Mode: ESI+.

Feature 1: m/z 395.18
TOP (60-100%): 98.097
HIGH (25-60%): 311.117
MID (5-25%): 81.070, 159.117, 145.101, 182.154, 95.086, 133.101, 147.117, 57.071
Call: Small ions: 98.097 C6H12N+, 95.086 C7H11+, 81.070 C6H9+. Retention 615 s.

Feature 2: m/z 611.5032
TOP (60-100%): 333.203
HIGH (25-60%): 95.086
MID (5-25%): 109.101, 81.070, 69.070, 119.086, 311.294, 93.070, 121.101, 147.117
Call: Small ions: 119.086 C9H11+, 109.101 C8H13+, 95.086 C7H11+, 93.070 C7H9+, 81.070 C6H9+, 69.070 C5H9+. Retention 617 s.

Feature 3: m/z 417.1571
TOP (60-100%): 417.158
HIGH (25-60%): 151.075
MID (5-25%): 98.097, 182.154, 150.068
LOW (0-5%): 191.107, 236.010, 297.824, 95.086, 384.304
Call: Small ions: 98.097 C6H12N+, 95.086 C7H11+. Retention 618 s.

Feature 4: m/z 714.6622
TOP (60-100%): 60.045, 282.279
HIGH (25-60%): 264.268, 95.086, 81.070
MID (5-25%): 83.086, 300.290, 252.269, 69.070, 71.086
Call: Small ions: 95.086 C7H11+, 83.086 C6H11+, 81.070 C6H9+, 69.070 C5H9+. Retention 620 s.

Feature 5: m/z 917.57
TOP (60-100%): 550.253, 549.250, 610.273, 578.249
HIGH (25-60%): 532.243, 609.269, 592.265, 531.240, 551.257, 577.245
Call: Unassigned. Retention 626 s.

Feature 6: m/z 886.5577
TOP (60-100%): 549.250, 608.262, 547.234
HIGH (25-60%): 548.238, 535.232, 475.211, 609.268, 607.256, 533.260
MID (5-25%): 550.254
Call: Ion formula probably C55H73N4O6+. What was isolated is the M+1 isotope of that ion. Confidence 0.69. Retention 627 s.

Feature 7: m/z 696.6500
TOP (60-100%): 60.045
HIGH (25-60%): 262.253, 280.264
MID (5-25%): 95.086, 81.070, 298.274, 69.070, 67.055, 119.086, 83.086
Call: Small ions: 119.086 C9H11+, 95.086 C7H11+, 83.086 C6H11+, 81.070 C6H9+, 69.070 C5H9+, 67.055 C5H7+. Retention 627 s.

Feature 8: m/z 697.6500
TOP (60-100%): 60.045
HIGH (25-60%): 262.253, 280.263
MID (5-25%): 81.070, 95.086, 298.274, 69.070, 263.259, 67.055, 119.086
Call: Small ions: 119.086 C9H11+, 95.086 C7H11+, 81.070 C6H9+, 69.070 C5H9+, 67.055 C5H7+. Retention 629 s.

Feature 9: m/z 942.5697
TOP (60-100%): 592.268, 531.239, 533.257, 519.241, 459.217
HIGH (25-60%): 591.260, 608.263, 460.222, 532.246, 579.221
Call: Not annotated. Retention 630 s.

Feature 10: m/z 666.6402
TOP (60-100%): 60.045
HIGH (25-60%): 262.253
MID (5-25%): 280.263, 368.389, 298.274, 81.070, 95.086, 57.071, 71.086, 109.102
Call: Small ions: 109.102 C8H13+, 95.086 C7H11+, 81.070 C6H9+. Retention 631 s.

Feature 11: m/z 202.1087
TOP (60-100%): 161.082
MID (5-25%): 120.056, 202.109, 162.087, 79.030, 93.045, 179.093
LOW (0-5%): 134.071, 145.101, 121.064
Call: Small ions: 161.082 C8H9N4+, 120.056 C6H6N3+, 93.045 C5H5N2+, 79.030 C4H3N2+. Retention 637 s.

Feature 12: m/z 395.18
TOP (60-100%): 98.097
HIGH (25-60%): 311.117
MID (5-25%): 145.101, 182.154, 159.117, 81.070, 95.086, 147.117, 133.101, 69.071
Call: Small ions: 98.097 C6H12N+, 95.086 C7H11+, 81.070 C6H9+, 69.071 C5H9+. Retention 638 s.

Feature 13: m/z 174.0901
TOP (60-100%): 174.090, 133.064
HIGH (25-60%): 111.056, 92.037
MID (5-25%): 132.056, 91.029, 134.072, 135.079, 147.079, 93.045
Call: Small ions: 134.072 C7H8N3+, 132.056 C7H6N3+. Retention 639 s.

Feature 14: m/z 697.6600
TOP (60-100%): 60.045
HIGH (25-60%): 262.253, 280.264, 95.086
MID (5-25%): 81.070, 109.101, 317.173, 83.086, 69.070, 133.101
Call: Small ions: 109.101 C8H13+, 95.086 C7H11+, 83.086 C6H11+, 81.070 C6H9+, 69.070 C5H9+. Retention 640 s.

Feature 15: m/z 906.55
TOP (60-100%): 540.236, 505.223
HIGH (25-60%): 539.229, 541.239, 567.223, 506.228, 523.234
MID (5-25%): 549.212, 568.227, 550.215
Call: Not annotated. Retention 642 s.

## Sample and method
Source: Euphorbiaceae
Mass spectrometer: Q-Exactive Plus
Preparation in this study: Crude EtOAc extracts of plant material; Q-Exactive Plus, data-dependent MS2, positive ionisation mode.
Setting: New Caledonia
Extract: ethyl acetate
Material: plant crude extract
Method: Q-Exactive Plus, ddMS2, positive mode
Study: New Caledonian Euphorbiaceae part1
Tags: euphorbiaceae, new-caledonia
